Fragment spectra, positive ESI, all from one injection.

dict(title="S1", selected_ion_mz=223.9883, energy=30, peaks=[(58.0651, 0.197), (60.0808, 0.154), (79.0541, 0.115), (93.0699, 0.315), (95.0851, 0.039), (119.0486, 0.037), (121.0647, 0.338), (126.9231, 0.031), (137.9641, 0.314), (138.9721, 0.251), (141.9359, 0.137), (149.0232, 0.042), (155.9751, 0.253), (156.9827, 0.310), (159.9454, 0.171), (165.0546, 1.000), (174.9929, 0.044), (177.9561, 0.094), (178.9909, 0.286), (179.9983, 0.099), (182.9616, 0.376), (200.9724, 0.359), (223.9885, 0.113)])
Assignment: Probably not a sample metabolite as such: iron adduct ion, FeC7H8N2O3+. A better scan would help confirm this. Confidence 0.89. The spectrum may be mixed. RT 5.3 min.

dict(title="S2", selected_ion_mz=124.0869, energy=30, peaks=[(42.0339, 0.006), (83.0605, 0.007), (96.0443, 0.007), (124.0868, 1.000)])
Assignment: The ion is C6H10N3+. Confidence 0.94. RT 5.3 min.
Peak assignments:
- m/z 42.0339 C2H4N+ loss of C4H6N2
- m/z 83.0605 C4H7N2+ loss of C2H3N
- m/z 124.0868 C6H10N3+ (precursor)

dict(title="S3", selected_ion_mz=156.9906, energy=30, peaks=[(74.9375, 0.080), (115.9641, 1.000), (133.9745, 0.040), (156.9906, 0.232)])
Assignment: Reads as inorganic or metal-containing ion. Confidence 0.80. RT 5.3 min.

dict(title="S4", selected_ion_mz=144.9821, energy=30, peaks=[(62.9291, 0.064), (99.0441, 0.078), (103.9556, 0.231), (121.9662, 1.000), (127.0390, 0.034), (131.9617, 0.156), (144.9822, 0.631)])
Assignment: Reads as inorganic or metal-containing ion. Confidence 0.80. RT 5.3 min.

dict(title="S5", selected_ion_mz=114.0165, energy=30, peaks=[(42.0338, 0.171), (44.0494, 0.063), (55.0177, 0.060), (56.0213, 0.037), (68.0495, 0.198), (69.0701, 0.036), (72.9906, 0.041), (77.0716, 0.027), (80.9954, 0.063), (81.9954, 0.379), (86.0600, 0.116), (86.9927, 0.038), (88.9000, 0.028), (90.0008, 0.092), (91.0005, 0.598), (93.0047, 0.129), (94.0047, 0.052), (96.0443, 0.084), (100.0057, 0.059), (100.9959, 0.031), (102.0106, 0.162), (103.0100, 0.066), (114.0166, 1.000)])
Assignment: Low-mass fragments fit 55.0177 C3H3O+, 42.0338 C2H4N+. The spectrum may be mixed. RT 5.3 min.

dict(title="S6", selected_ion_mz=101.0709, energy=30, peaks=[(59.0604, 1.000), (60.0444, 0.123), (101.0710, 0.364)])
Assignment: Formula candidates: C4H9N2O+ (86% of fragment height). Top candidate: [M+H]+ of C4H8N2O. Under C4H9N2O+: fragments: 60.0444 C2H6NO+, 59.0604 C2H7N2+. Neutral losses: C2H2O to 59.0604. RT 5.3 min.

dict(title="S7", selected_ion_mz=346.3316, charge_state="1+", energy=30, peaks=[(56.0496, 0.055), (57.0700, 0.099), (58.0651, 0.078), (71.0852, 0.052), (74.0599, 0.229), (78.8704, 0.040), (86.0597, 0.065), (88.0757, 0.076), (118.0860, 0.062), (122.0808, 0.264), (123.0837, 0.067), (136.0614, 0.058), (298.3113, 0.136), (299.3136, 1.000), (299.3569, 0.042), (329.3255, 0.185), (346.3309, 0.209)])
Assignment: Ion formula probably C20H44NO3+. Much of the strong signal is not assigned to this ion. RT 5.3 min.

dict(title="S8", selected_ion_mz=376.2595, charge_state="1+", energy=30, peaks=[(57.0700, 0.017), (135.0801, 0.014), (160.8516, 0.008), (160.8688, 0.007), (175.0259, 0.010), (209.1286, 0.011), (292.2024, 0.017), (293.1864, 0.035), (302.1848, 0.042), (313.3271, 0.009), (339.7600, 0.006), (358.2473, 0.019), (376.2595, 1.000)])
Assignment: The ion is C21H34N3O3+. Confidence 0.93. RT 5.3 min.
Peak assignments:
- m/z 57.0700 C4H9+
- m/z 135.0801 C9H11O+
- m/z 175.0259 C9H5NO3+•
- m/z 209.1286 C11H17N2O2+
- m/z 292.2024 C16H26N3O2+ loss of C5H8O
- m/z 293.1864 C16H25N2O3+ loss of C5H9N
- m/z 376.2595 C21H34N3O3+ (precursor)

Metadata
Source: Lacticaseibacillus casei
Instrument: Thermo Orbitrap Exploris 120
Sample: medium: MRS; material: bacterial cells; treatment: hydrogen peroxide oxidative stress; genotype: wild type; dose: 1.5 mM; method: positive ion mode, reversed phase; time: 2 hours
Project: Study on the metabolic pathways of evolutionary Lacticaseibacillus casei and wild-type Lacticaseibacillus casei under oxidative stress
